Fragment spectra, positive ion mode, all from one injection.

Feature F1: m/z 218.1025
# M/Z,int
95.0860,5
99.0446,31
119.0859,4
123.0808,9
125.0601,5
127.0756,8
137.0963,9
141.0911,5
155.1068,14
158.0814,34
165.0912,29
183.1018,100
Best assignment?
Composition C9H16NO5+; not identified further. Much of the strong signal is not assigned to this ion. Retention time: 3.2 min.

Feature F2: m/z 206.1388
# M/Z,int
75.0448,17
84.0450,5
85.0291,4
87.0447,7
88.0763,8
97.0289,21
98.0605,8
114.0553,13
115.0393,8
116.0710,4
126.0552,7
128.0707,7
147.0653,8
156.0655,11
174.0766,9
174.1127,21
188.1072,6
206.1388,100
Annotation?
Tentatively 4-(dimethylamino)-2-methoxy-6-methyloxane-3,5-diol, COC1OC(C)C(O)C(N(C)C)C1O or a related isomer (C9H19NO4, [M+H]+). Estimated probability 0.50. Retention time: 0.7 min.
Chance of each structure for C9H19NO4 [M+H]+: 0.17 4-(dimethylamino)-2-methoxy-6-methyloxane-3,5-diol, COC1OC(C)C(O)C(N(C)C)C1O; 0.83 something else
Annotated peaks: 75.0448 C3H7O2+; 84.0450 C4H6NO+; 85.0291 C4H5O2+; 87.0447 C4H7O2+; 88.0763 C4H10NO+; 97.0289 C5H5O2+; 98.0605 C5H8NO+; 116.0710 C5H10NO2+ (C4H10O2 lost); 126.0552 C6H8NO2+ (C3H12O2 lost); 128.0707 C6H10NO2+ (C3H10O2 lost); 147.0653 C6H11O4+ (C3H9N lost); 174.1127 C8H16NO3+ (CH4O lost); 206.1388 precursor

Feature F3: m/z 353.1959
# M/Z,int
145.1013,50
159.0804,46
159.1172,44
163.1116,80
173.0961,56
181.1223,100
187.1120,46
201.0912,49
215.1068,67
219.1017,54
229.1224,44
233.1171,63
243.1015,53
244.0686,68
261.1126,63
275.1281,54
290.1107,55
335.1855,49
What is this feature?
C19H29O6+; most likely C19H28O6 as [M+H]+. No structure assigned. Estimated probability 0.85. Retention time: 8.1 min.
Annotated peaks: 145.1013 C11H13+; 159.0804 C11H11O+; 159.1172 C12H15+; 163.1116 C11H15O+; 173.0961 C12H13O+; 181.1223 C11H17O2+; 187.1120 C13H15O+; 219.1017 C13H15O3+; 233.1171 C14H17O3+; 275.1281 C16H19O4+ (C3H10O2 lost)

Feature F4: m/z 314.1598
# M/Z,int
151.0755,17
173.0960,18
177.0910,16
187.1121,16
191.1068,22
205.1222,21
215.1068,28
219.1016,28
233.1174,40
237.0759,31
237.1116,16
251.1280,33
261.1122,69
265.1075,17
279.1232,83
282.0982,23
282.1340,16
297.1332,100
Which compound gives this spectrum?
C15H24NO6+; most likely C15H20O6 as [M+NH4]+. No structure assigned. Estimated probability 0.97. Retention time: 5.2 min.
Annotated peaks: 151.0755 C9H11O2+; 173.0960 C12H13O+; 177.0910 C11H13O2+; 187.1121 C13H15O+; 191.1068 C12H15O2+; 205.1222 C13H17O2+; 215.1068 C14H15O2+ (CH9NO4 lost); 219.1016 C13H15O3+ (C2H9NO3 lost); 233.1174 C14H17O3+ (CH7NO3 lost); 237.0759 C12H13O5+ (C3H11NO lost); 251.1280 C14H19O4+ (CH5NO2 lost); 261.1122 C15H17O4+ (2 H2O + NH3 lost); 265.1075 C14H17O5+ (CH7NO lost); 279.1232 C15H19O5+ (H2O + NH3 lost); 282.1340 C14H20NO5+ (CH4O lost)

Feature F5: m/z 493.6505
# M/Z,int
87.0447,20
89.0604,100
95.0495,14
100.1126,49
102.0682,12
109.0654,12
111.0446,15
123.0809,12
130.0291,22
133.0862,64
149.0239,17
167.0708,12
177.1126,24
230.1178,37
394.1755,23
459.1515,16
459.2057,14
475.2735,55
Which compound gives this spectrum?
Small ions: 167.0708 C9H11O3+, 133.0862 C6H13O3+, 123.0809 C8H11O+, 111.0446 C6H7O2+, 109.0654 C7H9O+, 100.1126 C6H14N+, 95.0495 C6H7O+, 89.0604 C4H9O2+, 87.0447 C4H7O2+. Retention time: 6.3 min.

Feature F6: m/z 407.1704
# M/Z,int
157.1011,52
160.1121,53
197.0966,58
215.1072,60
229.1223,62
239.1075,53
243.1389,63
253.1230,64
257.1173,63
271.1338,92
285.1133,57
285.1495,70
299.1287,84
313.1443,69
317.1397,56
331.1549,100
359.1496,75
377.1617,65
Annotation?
Best ion formula, uncertain: C21H27O8+. Estimated probability 0.88. Retention time: 7.3 min.
Annotated peaks: 157.1011 C12H13+; 197.0966 C14H13O+; 215.1072 C14H15O2+; 229.1223 C15H17O2+; 239.1075 C16H15O2+; 243.1389 C16H19O2+; 253.1230 C17H17O2+; 257.1173 C16H17O3+; 271.1338 C17H19O3+; 285.1133 C17H17O4+; 285.1495 C18H21O3+; 299.1287 C18H19O4+; 313.1443 C19H21O4+ (C2H6O4 lost); 317.1397 C18H21O5+ (C3H6O3 lost); 331.1549 C19H23O5+ (C2H4O3 lost); 359.1496 C20H23O6+ (CH4O2 lost); 377.1617 C20H25O7+ (CH2O lost)

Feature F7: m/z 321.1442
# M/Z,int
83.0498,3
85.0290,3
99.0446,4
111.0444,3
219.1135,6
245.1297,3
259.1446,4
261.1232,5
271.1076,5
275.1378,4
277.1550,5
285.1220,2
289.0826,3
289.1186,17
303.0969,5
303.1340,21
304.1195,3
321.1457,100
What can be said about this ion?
Composition C16H21N2O5+; not identified further. Estimated probability 1.00. Retention time: 3.0 min.
Annotated peaks: 83.0498 C5H7O+; 85.0290 C4H5O2+; 99.0446 C5H7O2+; 111.0444 C6H7O2+; 219.1135 C12H15N2O2+; 245.1297 C14H17N2O2+ (C2H4O3 lost); 259.1446 C15H19N2O2+ (CH2O3 lost); 277.1550 C15H21N2O3+ (CO2 lost); 289.1186 C15H17N2O4+ (CH4O lost); 304.1195 C16H18NO5+ (NH3 lost); 321.1457 precursor

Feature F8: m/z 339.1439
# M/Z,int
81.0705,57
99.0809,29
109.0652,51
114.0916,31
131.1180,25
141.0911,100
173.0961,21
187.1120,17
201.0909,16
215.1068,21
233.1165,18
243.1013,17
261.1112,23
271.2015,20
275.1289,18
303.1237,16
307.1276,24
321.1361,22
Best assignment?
C17H23O7+; most likely C17H22O7 as [M+H]+. No structure assigned. Estimated probability 0.86. Retention time: 5.1 min.
Annotated peaks: 81.0705 C6H9+; 99.0809 C6H11O+; 109.0652 C7H9O+; 141.0911 C8H13O2+; 173.0961 C12H13O+; 187.1120 C13H15O+; 201.0909 C13H13O2+; 215.1068 C14H15O2+; 275.1289 C16H19O4+ (CH2O2 + H2O lost); 303.1237 C17H19O5+ (2 H2O lost)

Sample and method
Source given for the study: environmental samples
Instrument: Q Exactive
Study design: Dissolved organic matter from seawater collected during a student cruise in the California Current Ecosystem was extracted on PPL cartridges and profiled by LC-MS.
Extract: solid-phase extraction, PPL cartridge
Material: seawater dissolved organic matter
Setting: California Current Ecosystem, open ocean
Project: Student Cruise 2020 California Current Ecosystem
Keywords: DOM, Ocean, CCE
